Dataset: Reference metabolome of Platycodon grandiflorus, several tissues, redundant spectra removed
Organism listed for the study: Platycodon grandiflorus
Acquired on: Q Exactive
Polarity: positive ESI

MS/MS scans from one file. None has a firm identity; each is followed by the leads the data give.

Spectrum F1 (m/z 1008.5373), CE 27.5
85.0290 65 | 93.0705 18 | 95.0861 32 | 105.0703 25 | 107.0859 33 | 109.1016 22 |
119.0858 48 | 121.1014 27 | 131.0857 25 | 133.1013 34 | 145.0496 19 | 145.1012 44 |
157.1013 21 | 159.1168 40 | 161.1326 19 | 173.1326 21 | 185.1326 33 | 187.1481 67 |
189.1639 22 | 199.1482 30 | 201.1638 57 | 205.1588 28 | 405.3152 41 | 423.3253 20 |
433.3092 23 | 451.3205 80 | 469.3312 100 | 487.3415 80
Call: Tentatively CC1(C)CCC2(C(=O)OC3OC(CO)C(O)C(O)C3O)CCC3(C)C(=CCC4C5(C)CC(O)C(OC6OC(CO)C(O)C(OC7OC(CO)C(O)C(O)C7O)C6O)C(C)(CO)C5CCC43C)C2C1O or a related isomer (C48H78O21, [M+NH4]+). Likely class: Prenol lipids.
Annotated peaks: 487.3415 = C30H47O5+ | 469.3312 = C30H45O4+ | 451.3205 = C30H43O3+ | 405.3152 = C29H41O+ | 205.1588 = C14H21O+ | 201.1638 = C15H21+ | 199.1482 = C15H19+ | 189.1639 = C14H21+ | 187.1481 = C14H19+ | 185.1326 = C14H17+ | 173.1326 = C13H17+ | 161.1326 = C12H17+ | 159.1168 = C12H15+ | 157.1013 = C12H13+ | 145.1012 = C11H13+ | 145.0496 = C6H9O4+ | 133.1013 = C10H13+ | 131.0857 = C10H11+ | 121.1014 = C9H13+ | 119.0858 = C9H11+ | 109.1016 = C8H13+ | 107.0859 = C8H11+ | 105.0703 = C8H9+ | 95.0861 = C7H11+ | 93.0705 = C7H9+ | 85.0290 = C4H5O2+

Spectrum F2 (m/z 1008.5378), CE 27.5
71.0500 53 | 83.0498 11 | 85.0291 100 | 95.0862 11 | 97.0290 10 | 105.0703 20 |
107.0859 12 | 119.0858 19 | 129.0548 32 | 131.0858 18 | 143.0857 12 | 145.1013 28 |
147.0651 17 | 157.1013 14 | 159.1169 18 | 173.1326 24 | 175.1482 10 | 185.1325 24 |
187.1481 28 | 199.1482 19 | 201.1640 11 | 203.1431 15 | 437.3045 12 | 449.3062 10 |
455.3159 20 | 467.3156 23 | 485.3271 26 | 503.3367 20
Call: Tentatively CC1OC(OOC2C(CO)OC(OCC3OC(OC(=O)C45CCC(C)(C)CC4C4=CCC6C7(C)CC(O)C(O)C(C)(CO)C7C(O)CC6(C)C4(C)CC5)C(O)C(O)C3O)C(O)C2O)C(O)C(O)C1O or a related isomer (C48H78O21, [M+NH4]+).
Annotated peaks: 503.3367 = C30H47O6+ | 485.3271 = C30H45O5+ | 467.3156 = C30H43O4+ | 455.3159 = C29H43O4+ | 449.3062 = C30H41O3+ | 203.1431 = C14H19O+ | 201.1640 = C15H21+ | 199.1482 = C15H19+ | 187.1481 = C14H19+ | 185.1325 = C14H17+ | 175.1482 = C13H19+ | 173.1326 = C13H17+ | 159.1169 = C12H15+ | 157.1013 = C12H13+ | 147.0651 = C6H11O4+ | 145.1013 = C11H13+ | 143.0857 = C11H11+ | 131.0858 = C10H11+ | 129.0548 = C6H9O3+ | 119.0858 = C9H11+ | 107.0859 = C8H11+ | 105.0703 = C8H9+ | 97.0290 = C5H5O2+ | 95.0862 = C7H11+ | 85.0291 = C4H5O2+ | 83.0498 = C5H7O+ | 71.0500 = C4H7O+

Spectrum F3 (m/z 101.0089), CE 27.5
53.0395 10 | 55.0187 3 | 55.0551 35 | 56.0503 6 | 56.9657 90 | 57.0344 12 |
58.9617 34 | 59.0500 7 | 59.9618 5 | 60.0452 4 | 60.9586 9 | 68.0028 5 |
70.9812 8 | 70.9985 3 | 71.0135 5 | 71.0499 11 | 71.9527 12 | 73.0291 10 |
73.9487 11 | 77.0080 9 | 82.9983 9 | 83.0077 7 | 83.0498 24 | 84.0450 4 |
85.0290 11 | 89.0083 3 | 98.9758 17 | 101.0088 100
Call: Mass differences fit C3H6 to 58.9617. No formula scored well. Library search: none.

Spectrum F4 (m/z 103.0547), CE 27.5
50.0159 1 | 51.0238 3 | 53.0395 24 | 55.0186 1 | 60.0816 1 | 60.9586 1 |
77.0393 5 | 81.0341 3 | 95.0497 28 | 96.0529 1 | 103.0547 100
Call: Ion formula C8H7+; adduct and structure open.
Annotated peaks: 103.0547 = precursor | 77.0393 = C6H5+ (C2H2 lost) | 53.0395 = C4H5+ (C4H2 lost) | 51.0238 = C4H3+ (C4H4 lost)

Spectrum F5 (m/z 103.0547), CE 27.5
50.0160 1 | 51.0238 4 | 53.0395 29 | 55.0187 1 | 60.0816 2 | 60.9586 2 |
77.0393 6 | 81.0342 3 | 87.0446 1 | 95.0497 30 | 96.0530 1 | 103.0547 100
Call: Ion formula C8H7+; adduct and structure open.
Annotated peaks: 103.0547 = precursor | 77.0393 = C6H5+ (C2H2 lost) | 53.0395 = C4H5+ (C4H2 lost) | 51.0238 = C4H3+ (C4H4 lost)

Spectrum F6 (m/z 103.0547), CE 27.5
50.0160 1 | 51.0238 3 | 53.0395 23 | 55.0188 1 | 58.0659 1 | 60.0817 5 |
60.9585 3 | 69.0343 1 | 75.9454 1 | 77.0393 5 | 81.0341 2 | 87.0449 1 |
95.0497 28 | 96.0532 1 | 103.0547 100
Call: Ion formula C8H7+; adduct and structure open.

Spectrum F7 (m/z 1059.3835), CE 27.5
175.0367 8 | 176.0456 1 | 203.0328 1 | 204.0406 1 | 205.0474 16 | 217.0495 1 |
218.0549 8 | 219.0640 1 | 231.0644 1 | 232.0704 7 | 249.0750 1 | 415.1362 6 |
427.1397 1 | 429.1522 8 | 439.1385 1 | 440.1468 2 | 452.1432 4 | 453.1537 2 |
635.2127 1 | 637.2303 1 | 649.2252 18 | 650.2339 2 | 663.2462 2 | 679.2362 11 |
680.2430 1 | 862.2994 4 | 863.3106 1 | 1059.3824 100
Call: Tentative composition C53H64NaO21+.
Annotated peaks: 1059.3824 = precursor | 863.3106 = C43H52NaO17+ | 679.2362 = C34H40NaO13+ | 663.2462 = C36H39O12+ | 649.2252 = C33H38NaO12+ | 637.2303 = C34H37O12+ | 453.1537 = C23H26NaO8+ | 452.1432 = C32H20O3+• | 440.1468 = C24H24O8+• | 429.1522 = C21H26NaO8+ | 427.1397 = C23H23O8+ | 415.1362 = C20H24NaO8+ | 232.0704 = C11H13NaO4+• | 219.0640 = C10H12NaO4+ | 218.0549 = C10H11NaO4+• | 217.0495 = C12H9O4+ | 205.0474 = C9H10NaO4+ | 203.0328 = C9H8NaO4+ | 175.0367 = C8H8NaO3+
Candidates for C53H64O21 [M+Na]+, with the chance of each: COc1cc(C(O)C(CO)Oc2ccc(C(O)C(CO)Oc3c(OC)cc(C4OCC5C(c6cc(OC)c(OC(CO)C(O)c7cc(OC)c(O)c(OC)c7)c(OC)c6)OCC45)cc3OC)cc2OC)ccc1O (in silico): 6% | COc1cc(C(O)C(CO)Oc2c(OC)cc(C(O)C(CO)Oc3c(OC)cc(C4OCC5C(c6cc(OC)c(OC(CO)C(O)c7ccc(O)c(OC)c7)c(OC)c6)OCC45)cc3OC)cc2OC)ccc1O (in silico): 5% | other: 89%

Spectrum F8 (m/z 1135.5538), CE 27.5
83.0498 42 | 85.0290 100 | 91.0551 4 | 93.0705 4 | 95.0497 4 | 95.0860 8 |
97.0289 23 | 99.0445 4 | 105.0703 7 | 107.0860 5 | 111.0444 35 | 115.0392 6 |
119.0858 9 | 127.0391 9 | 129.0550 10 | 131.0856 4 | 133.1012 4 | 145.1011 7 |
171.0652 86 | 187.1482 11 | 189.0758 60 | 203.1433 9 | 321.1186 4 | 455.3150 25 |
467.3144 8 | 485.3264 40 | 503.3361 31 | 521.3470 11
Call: Tentatively CC(=O)OC1C(O)C(OC2C(OC(=O)C34CCC(C)(C)CC3C3=CCC5C6(C)CC(O)C(OC7OC(CO)C(O)C(O)C7O)C(CO)(CO)C6CCC5(C)C3(C)CC4O)OCC(O)C2O)OC(C)C1OC1OCC(O)C(O)C1O or a related isomer (C54H86O25, [M+H]+).
Annotated peaks: 485.3264 = C30H45O5+ | 321.1186 = C13H21O9+ | 203.1433 = C14H19O+ | 189.0758 = C8H13O5+ | 187.1482 = C14H19+ | 171.0652 = C8H11O4+ | 145.1011 = C11H13+ | 133.1012 = C10H13+ | 131.0856 = C10H11+ | 129.0550 = C6H9O3+ | 127.0391 = C6H7O3+ | 119.0858 = C9H11+ | 115.0392 = C5H7O3+ | 111.0444 = C6H7O2+ | 107.0860 = C8H11+ | 105.0703 = C8H9+ | 99.0445 = C5H7O2+ | 97.0289 = C5H5O2+ | 95.0860 = C7H11+ | 95.0497 = C6H7O+ | 93.0705 = C7H9+ | 85.0290 = C4H5O2+ | 83.0498 = C5H7O+

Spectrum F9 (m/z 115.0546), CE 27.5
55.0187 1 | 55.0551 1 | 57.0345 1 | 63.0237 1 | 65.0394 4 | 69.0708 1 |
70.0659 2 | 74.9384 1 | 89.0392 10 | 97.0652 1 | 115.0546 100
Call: Low-mass fragments fit 89.0392 C7H5+. No formula scored well. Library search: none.

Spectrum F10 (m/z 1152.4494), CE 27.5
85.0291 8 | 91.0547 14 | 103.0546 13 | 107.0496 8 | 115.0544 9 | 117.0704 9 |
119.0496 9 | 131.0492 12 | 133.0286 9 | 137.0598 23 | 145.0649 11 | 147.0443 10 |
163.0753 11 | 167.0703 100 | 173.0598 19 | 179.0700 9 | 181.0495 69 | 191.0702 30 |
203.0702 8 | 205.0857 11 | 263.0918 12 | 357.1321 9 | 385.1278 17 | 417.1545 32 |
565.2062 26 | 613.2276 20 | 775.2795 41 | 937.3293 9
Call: Low-mass fragments fit 117.0704 C9H9+, 115.0544 C9H7+, 107.0496 C7H7O+, 103.0546 C8H7+, 91.0547 C7H7+, 85.0291 C4H5O2+. No formula scored well. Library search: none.

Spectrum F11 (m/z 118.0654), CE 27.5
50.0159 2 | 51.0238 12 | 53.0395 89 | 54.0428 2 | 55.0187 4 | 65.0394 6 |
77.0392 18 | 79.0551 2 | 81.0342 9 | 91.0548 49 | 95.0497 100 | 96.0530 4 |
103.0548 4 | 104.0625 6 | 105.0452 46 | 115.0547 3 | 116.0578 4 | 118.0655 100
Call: Tentative composition C8H8N+.
Annotated peaks: 118.0655 = precursor | 91.0548 = C7H7+ (HCN lost) | 77.0392 = C6H5+ (C2H3N lost) | 65.0394 = C5H5+ (C3H3N lost) | 53.0395 = C4H5+ (C4H3N lost) | 51.0238 = C4H3+ (C4H5N lost)

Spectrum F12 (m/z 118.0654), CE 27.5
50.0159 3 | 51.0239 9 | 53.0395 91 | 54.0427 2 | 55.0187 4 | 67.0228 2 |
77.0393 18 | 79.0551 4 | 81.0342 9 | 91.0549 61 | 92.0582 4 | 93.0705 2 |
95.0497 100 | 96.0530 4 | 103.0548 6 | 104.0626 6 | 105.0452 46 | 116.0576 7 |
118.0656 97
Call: Tentative composition C8H8N+.
Annotated peaks: 118.0656 = precursor | 91.0549 = C7H7+ (HCN lost) | 77.0393 = C6H5+ (C2H3N lost) | 53.0395 = C4H5+ (C4H3N lost) | 51.0239 = C4H3+ (C4H5N lost)

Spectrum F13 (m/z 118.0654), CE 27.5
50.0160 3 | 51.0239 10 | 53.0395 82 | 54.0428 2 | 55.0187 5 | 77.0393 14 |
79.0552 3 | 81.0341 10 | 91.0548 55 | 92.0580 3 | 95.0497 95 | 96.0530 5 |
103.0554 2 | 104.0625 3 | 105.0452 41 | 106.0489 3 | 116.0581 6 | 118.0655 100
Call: Tentative composition C8H8N+.
Annotated peaks: 91.0548 = C7H7+ (HCN lost) | 77.0393 = C6H5+ (C2H3N lost) | 53.0395 = C4H5+ (C4H3N lost) | 51.0239 = C4H3+ (C4H5N lost)

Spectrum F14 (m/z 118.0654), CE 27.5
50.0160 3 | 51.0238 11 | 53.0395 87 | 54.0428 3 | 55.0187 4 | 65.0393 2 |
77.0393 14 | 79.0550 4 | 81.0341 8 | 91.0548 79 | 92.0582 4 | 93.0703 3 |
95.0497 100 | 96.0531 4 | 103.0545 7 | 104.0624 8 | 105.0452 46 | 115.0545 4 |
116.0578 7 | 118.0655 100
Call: Tentative composition C8H8N+.
Annotated peaks: 118.0655 = precursor | 91.0548 = C7H7+ (HCN lost) | 77.0393 = C6H5+ (C2H3N lost) | 53.0395 = C4H5+ (C4H3N lost) | 51.0238 = C4H3+ (C4H5N lost)

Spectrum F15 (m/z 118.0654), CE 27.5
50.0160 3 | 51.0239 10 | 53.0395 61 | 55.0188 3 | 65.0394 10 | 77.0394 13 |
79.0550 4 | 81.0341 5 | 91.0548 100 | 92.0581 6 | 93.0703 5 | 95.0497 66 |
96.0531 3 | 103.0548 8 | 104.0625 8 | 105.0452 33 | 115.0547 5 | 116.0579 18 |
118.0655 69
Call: Mass differences fit HCN to 91.0548. Low-mass fragments fit 103.0548 C8H7+, 91.0548 C7H7+. Possible markers: 91.0548 (benzyl or tropylium). No formula scored well. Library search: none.

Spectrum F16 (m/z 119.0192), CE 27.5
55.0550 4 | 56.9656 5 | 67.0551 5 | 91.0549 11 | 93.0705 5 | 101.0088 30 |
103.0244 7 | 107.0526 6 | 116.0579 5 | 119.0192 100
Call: Likely magnesium adduct ion: MgC2H7O4+.

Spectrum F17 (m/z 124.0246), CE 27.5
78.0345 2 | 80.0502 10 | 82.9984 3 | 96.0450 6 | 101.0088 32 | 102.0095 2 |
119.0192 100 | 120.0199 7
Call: Likely magnesium adduct ion: MgC4H6NO2+.

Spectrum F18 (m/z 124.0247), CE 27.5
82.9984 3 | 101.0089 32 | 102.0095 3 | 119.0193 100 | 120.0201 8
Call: Likely magnesium adduct ion: MgC4H6NO2+.

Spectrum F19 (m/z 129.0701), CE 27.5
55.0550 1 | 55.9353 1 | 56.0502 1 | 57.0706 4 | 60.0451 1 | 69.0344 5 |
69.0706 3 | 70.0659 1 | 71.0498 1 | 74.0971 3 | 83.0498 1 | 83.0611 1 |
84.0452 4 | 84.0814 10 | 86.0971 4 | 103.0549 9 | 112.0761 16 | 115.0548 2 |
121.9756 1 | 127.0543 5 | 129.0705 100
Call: Low-mass fragments fit 127.0543 C10H7+, 115.0548 C9H7+, 103.0549 C8H7+. No formula scored well. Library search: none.
